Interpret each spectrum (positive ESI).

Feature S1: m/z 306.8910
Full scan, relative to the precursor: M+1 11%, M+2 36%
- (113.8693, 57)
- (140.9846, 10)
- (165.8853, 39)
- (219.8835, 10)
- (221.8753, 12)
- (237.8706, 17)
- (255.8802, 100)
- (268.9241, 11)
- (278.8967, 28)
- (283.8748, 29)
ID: Reads as inorganic or metal-containing ion. Observed at 7.6 min. Energy setting: 35.

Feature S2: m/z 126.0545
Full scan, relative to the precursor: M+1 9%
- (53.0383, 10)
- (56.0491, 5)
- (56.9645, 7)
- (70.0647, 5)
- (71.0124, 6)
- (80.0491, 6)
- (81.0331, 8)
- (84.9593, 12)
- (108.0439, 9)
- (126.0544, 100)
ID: Ion C6H8NO2+, likely [M+H]+ of C6H7NO2; structure open. Observed at 7.7 min. Energy setting: 35.
Chance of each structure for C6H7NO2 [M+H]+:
- 7-methyl-4H-1,4-oxazepin-5-one, CC1=CC(=O)NC=CO1, p=0.09
- 2-methyl-4H-1,4-oxazepin-5-one, CC1=CNC(=O)C=CO1, p=0.06
- Cc1occc(=O)c1N (in silico), p=0.04
- 2-methyl-1,4-oxazepin-6-ol, CC1=CN=CC(O)=CO1, p=0.03
- Cc1c(N)occc1=O (in silico), p=0.03
- other, p=0.75
Annotated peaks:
- 126.0544 precursor
- 108.0439 C6H6NO+ (H2O lost)
- 81.0331 C5H5O+ (CH3NO lost)
- 80.0491 C5H6N+ (CH2O2 lost)
- 71.0124 C3H3O2+ (C3H5N lost)
- 70.0647 C4H8N+ (C2O2 lost)
- 56.0491 C3H6N+ (C3H2O2 lost)
- 53.0383 C4H5+ (C2H3NO2 lost)

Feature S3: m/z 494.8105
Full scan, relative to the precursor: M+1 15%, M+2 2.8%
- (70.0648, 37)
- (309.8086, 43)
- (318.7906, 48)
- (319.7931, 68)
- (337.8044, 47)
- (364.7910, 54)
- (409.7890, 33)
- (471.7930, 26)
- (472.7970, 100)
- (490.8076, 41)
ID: Reads as inorganic or metal-containing ion. Observed at 7.6 min. Energy setting: 35.

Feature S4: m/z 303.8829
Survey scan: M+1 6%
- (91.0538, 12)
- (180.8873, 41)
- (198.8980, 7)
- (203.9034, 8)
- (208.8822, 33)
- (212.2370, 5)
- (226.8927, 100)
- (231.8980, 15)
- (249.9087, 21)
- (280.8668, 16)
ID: Reads as inorganic or metal-containing ion. Observed at 7.6 min. Energy setting: 35.

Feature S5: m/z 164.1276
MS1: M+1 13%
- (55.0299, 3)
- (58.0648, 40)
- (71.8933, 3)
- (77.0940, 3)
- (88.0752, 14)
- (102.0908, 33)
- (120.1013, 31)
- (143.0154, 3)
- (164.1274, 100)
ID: [M]+ of C7H18NO3, probably tris(2-hydroxyethyl)-methylazanium, C[N+](CCO)(CCO)CCO. Likely class: Organonitrogen compounds. Observed at 7.6 min. Energy setting: 35.
Chance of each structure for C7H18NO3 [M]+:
- tris(2-hydroxyethyl)-methylazanium, C[N+](CCO)(CCO)CCO, p=0.75
- other, p=0.25
Annotated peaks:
- 164.1274 precursor
- 120.1013 C5H14NO2+ (C2H4O lost)
- 102.0908 C5H12NO+ (C2H6O2 lost)
- 88.0752 C4H10NO+ (C3H8O2 lost)
- 58.0648 C3H8N+

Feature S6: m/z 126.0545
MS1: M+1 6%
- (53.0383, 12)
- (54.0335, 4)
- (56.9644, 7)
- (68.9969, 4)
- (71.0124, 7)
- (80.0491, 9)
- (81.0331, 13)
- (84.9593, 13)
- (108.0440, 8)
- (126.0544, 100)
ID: Ion C6H8NO2+, likely [M+H]+ of C6H7NO2; structure open. Observed at 7.6 min. Energy setting: 35.
Chance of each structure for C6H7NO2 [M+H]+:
- 2-methyl-4H-1,4-oxazepin-5-one, CC1=CNC(=O)C=CO1, p=0.05
- 5-hydroxy-2-methyl-3H-pyridin-4-one, CC1=NC=C(O)C(=O)C1, p=0.04
- 5-hydroxy-6-methyl-3H-pyridin-4-one, CC1=C(O)C(=O)CC=N1, p=0.03
- other, p=0.88
Annotated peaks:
- 126.0544 precursor
- 108.0440 C6H6NO+ (H2O lost)
- 81.0331 C5H5O+ (CH3NO lost)
- 80.0491 C5H6N+ (CH2O2 lost)
- 71.0124 C3H3O2+ (C3H5N lost)
- 68.9969 C3HO2+ (C3H7N lost)
- 54.0335 C3H4N+ (C3H4O2 lost)
- 53.0383 C4H5+ (C2H3NO2 lost)

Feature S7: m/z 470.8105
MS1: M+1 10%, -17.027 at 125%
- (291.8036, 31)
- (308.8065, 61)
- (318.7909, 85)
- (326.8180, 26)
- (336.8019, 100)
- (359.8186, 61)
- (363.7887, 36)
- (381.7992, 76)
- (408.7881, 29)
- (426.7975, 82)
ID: Reads as inorganic or metal-containing ion. Observed at 7.6 min. Energy setting: 35.

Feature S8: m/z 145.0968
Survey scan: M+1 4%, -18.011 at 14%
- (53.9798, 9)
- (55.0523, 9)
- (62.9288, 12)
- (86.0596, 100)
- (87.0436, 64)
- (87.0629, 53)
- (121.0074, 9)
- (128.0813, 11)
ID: Ion C6H13N2O2+, likely [M+H]+ of C6H12N2O2; structure open. Observed at 7.6 min. Energy setting: 35.
Chance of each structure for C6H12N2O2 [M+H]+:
- CC(N)=NCCCC(=O)O (in silico), p=0.22
- other, p=0.78
Annotated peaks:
- 87.0436 C4H7O2+ (C2H6N2 lost)
- 86.0596 C4H8NO+ (C2H5NO lost)

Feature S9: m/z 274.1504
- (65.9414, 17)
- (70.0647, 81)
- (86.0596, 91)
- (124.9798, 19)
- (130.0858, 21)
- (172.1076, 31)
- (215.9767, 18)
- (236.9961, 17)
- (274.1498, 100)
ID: Ion formula probably C10H20N5O4+. Observed at 7.6 min. Energy setting: 35.
Annotated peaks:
- 274.1498 precursor
- 172.1076 C7H14N3O2+
- 130.0858 C6H12NO2+
- 86.0596 C4H8NO+
- 70.0647 C4H8N+

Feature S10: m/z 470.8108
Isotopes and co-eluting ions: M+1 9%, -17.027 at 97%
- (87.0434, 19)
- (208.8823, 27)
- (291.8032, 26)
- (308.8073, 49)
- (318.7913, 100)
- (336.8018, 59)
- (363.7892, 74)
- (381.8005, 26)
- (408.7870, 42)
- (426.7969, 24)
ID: Reads as inorganic or metal-containing ion. Observed at 7.6 min. Energy setting: 35.

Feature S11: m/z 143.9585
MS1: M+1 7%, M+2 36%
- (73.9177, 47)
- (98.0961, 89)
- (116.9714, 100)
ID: Reads as inorganic or metal-containing ion. This scan alone may not settle the call. Observed at 7.6 min. Energy setting: 35.

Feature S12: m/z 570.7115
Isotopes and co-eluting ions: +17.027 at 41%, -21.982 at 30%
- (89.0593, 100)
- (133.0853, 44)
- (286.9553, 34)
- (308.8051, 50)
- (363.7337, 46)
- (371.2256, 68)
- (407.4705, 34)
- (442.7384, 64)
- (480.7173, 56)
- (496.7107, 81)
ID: Reads as inorganic or metal-containing ion. This scan alone may not settle the call. Observed at 7.6 min. Energy setting: 35.

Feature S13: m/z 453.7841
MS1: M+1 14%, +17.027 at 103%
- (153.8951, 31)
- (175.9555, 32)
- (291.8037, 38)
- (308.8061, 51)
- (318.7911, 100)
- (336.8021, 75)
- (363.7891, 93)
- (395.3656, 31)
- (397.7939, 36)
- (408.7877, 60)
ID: Reads as inorganic or metal-containing ion. Observed at 7.6 min. Energy setting: 35.

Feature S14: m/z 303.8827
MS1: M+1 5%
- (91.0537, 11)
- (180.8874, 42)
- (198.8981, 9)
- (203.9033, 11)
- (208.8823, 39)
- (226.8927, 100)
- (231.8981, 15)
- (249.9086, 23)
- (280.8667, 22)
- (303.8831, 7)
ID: Reads as inorganic or metal-containing ion. Observed at 7.6 min. Energy setting: 35.

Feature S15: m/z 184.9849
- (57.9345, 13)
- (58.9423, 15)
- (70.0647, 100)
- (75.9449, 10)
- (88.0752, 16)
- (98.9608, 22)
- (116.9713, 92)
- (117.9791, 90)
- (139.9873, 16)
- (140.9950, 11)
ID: Reads as inorganic or metal-containing ion. Observed at 7.6 min. Energy setting: 35.

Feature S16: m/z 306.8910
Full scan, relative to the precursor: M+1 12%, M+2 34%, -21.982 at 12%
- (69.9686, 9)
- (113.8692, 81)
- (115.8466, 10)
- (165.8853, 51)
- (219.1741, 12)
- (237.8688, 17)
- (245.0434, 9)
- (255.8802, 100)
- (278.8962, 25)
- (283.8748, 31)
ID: Reads as inorganic or metal-containing ion. Observed at 7.6 min. Energy setting: 35.

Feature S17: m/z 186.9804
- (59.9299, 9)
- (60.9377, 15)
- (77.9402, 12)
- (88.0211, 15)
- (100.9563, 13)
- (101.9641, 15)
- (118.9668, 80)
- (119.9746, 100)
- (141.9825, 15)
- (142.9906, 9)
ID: Reads as inorganic or metal-containing ion. Observed at 7.6 min. Energy setting: 35.

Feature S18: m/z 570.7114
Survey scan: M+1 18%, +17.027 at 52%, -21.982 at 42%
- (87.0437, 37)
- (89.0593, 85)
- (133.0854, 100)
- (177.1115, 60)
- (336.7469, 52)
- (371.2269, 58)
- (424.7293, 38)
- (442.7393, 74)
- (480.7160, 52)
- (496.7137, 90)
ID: Reads as inorganic or metal-containing ion. This scan alone may not settle the call. Observed at 7.7 min. Energy setting: 35.

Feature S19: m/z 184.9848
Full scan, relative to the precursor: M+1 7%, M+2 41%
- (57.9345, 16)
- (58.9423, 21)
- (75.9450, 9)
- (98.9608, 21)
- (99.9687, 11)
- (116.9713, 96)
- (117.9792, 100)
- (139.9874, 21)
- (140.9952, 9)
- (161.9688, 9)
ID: Reads as inorganic or metal-containing ion. Observed at 7.6 min. Energy setting: 35.

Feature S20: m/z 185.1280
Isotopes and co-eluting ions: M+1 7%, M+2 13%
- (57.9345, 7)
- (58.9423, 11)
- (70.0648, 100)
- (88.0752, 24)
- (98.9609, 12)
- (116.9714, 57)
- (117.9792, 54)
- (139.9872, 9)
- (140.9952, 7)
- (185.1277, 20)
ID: Ion C9H17N2O2+, likely [M+H]+ of C9H16N2O2; structure open. Observed at 7.7 min. Energy setting: 35.

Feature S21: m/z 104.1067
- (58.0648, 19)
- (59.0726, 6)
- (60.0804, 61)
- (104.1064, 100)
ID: Tentatively Choline, C[N+](C)(C)CCO (C5H14NO, [M]+). Likely class: Organonitrogen compounds. Observed at 7.6 min. Energy setting: 35.
Chance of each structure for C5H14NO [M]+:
- Choline, C[N+](C)(C)CCO, p=0.58
- other, p=0.42
Annotated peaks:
- 104.1064 precursor
- 60.0804 C3H10N+ (C2H4O lost)
- 58.0648 C3H8N+ (C2H6O lost)

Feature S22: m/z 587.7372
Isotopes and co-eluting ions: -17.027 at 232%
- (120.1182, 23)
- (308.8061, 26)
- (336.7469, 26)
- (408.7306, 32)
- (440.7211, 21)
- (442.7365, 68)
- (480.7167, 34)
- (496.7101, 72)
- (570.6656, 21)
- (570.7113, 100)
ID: Reads as inorganic or metal-containing ion. Observed at 7.6 min. Energy setting: 35.

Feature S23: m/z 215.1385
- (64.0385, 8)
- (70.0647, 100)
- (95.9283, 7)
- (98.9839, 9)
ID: Ion C10H19N2O3+, likely [M+H]+ of C10H18N2O3; structure open. Observed at 7.6 min. Energy setting: 35.
Chance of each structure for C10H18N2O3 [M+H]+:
- H-Pro-Val-OH, CC(C)C(NC(=O)C1CCCN1)C(=O)O, p=0.14
- other, p=0.86
Annotated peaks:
- 70.0647 C4H8N+
- 64.0385 CH6NO2+

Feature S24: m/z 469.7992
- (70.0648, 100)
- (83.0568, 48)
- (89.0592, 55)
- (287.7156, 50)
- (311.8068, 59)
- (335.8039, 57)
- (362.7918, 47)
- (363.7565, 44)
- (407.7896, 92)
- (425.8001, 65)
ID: Reads as inorganic or metal-containing ion. The spectrum may be mixed. Observed at 7.6 min. Energy setting: 35.

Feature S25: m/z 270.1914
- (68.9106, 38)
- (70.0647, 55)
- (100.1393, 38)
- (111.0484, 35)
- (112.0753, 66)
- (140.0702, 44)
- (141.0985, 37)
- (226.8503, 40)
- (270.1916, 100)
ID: The ion is C12H24N5O2+. This scan alone may not settle the call. Observed at 7.7 min. Energy setting: 35.

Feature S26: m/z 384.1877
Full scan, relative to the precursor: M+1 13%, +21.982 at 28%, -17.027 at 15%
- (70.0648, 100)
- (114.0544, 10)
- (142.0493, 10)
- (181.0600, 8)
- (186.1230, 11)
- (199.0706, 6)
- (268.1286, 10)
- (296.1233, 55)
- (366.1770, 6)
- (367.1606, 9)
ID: Ion C16H26N5O6+, likely [M+H]+ of C16H25N5O6; structure open. Observed at 7.7 min. Energy setting: 35.
Chance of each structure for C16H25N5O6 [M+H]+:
- CC(NC(=O)C1CCCN1C(=O)CNC(=O)C1CC(O)CN1C=O)C(N)=O (in silico), p=0.19
- other, p=0.81
Annotated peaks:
- 367.1606 C16H23N4O6+ (NH3 lost)
- 296.1233 C13H18N3O5+ (C3H8N2O lost)
- 268.1286 C12H18N3O4+
- 199.0706 C8H11N2O4+
- 186.1230 C8H16N3O2+
- 181.0600 C8H9N2O3+
- 142.0493 C6H8NO3+
- 114.0544 C5H8NO2+
- 70.0648 C4H8N+

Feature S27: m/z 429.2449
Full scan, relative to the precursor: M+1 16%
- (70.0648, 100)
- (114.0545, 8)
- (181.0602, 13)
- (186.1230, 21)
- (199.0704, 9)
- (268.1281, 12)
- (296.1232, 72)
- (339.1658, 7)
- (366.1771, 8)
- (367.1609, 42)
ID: No formula scored well. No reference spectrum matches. Observed at 7.7 min. Energy setting: 35.

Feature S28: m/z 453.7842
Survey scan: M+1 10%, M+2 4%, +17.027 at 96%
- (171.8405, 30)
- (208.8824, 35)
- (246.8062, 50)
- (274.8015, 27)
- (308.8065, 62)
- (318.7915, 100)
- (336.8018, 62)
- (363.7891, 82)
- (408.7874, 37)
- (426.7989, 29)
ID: Reads as inorganic or metal-containing ion. Observed at 7.6 min. Energy setting: 35.

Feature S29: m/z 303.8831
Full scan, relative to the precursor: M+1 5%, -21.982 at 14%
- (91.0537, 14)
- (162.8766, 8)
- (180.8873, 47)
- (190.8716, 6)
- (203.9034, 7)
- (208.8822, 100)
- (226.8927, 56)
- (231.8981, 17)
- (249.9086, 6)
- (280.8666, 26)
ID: Reads as inorganic or metal-containing ion. Observed at 7.7 min. Energy setting: 35.

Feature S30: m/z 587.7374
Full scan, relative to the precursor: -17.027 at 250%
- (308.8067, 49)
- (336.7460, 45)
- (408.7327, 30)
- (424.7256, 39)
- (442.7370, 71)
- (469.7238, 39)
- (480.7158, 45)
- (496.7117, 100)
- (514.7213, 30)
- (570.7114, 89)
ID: Reads as inorganic or metal-containing ion. Observed at 7.6 min. Energy setting: 35.

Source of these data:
Organism: Homo sapiens
Instrument: Obitrap ID-X Tribrid
Method: HILIC, positive ESI, metabolomics
Decomposition stage: Fresh
Clinical group: deceased body donor
Material: tibial bone
Time: 2-10 days (fresh, pre-placement)
Title: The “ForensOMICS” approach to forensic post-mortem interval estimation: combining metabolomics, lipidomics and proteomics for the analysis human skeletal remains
